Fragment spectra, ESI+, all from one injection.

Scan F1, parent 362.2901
57.0707[59] "C4H9+"
74.0970[999] "C4H12N+"
86.0969[84] "C5H12N+"
89.0601[70]
225.0906[156]
237.1454[49]
269.0793[192]
272.0847[126]
316.0739[253]
338.8059[53]
Result: Ion formula probably C19H40NO5+. Estimated probability 0.86. Elutes at 346 s.

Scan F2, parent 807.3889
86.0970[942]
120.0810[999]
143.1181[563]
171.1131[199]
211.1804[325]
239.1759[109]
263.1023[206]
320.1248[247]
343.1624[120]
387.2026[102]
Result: By mass alone: 171.1131 C8H15N2O2+, 143.1181 C7H15N2O+, 120.0810 C8H10N+, 86.0970 C5H12N+. Commonly read as 120.0810 (phenylalanine immonium), 86.0970 (leucine or isoleucine immonium), though other structures fit. Elutes at 350 s.

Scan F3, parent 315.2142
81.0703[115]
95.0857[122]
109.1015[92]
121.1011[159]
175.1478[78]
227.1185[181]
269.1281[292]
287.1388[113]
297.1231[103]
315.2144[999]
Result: By mass alone: 121.1011 C9H13+, 109.1015 C8H13+, 95.0857 C7H11+, 81.0703 C6H9+. Elutes at 350 s.

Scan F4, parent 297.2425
69.0705[758] "C5H9+"
81.0706[608] "C6H9+"
93.0704[571] "C7H9+"
95.0861[639] "C7H11+"
107.0857[547] "C8H11+ (C10H22O3 lost)"
109.1016[602] "C8H13+ (C10H20O3 lost)"
121.1014[915] "C9H13+ (C9H20O3 lost)"
135.1172[480] "C10H15+ (C8H18O3 lost)"
175.1479[435]
283.0300[999]
Result: Ion C18H33O3+, likely [M+H]+ of C18H32O3; structure open. Estimated probability 0.86. Elutes at 352 s.

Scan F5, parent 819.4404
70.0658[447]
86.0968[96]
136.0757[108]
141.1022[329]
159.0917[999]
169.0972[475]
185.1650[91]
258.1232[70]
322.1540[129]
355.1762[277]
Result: By mass alone: 169.0972 C8H13N2O2+, 159.0917 C10H11N2+, 141.1022 C7H13N2O+, 136.0757 C8H10NO+, 86.0968 C5H12N+, 70.0658 C4H8N+. Commonly read as 159.0917 (tryptophan immonium), 70.0658 (proline immonium), though other structures fit. Elutes at 353 s.

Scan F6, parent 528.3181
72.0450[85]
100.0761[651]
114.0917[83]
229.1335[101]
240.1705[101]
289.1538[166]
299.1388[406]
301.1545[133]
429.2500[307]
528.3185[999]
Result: By mass alone: 114.0917 C6H12NO+, 100.0761 C5H10NO+, 72.0450 C3H6NO+. Elutes at 357 s.

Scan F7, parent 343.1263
81.0702[23]
86.0968[19]
214.0924[30]
281.1262[522] "C15H18N2NaO2+ (CH2O3 lost)"
299.1070[20]
299.1395[24]
325.0711[26]
325.1158[999] "C16H18N2NaO4+ (H2O lost)"
325.1611[28]
343.1258[353] "C16H20N2NaO5+ precursor"
Result: Ion formula probably C16H20N2NaO5+. This ion alone may not settle the call. Estimated probability 0.90. Elutes at 359 s.

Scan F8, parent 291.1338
140.0704[168] "C7H10NO2+ (C8H9NO2 lost)"
154.0500[232] "C7H8NO3+ (C8H11NO lost)"
228.1019[464] "C14H14NO2+ (CH5NO2 lost)"
242.1048[170] "C14H14N2O2+•"
243.1129[187] "C14H15N2O2+ (CH4O2 lost)"
245.1283[221] "C14H17N2O2+ (CH2O2 lost)"
246.1129[263] "C14H16NO3+ (CH3NO lost)"
273.1237[305] "C15H17N2O3+ (H2O lost)"
274.1072[194] "C15H16NO4+ (NH3 lost)"
291.1331[999] "C15H19N2O4+ precursor"
Result: Ion C15H19N2O4+, likely [M+H]+ of C15H18N2O4; structure open. Estimated probability 0.79. Elutes at 359 s.

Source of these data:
Organism or sample type: Phormidium molle SAG 26.99
Instrument: Q Exactive HF
Method: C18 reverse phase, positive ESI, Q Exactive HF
Extract: solid-phase extraction of supernatant
Material: culture supernatant (SPE)
Dataset: Native metabolomics cyanobacteria protease screen
Keywords: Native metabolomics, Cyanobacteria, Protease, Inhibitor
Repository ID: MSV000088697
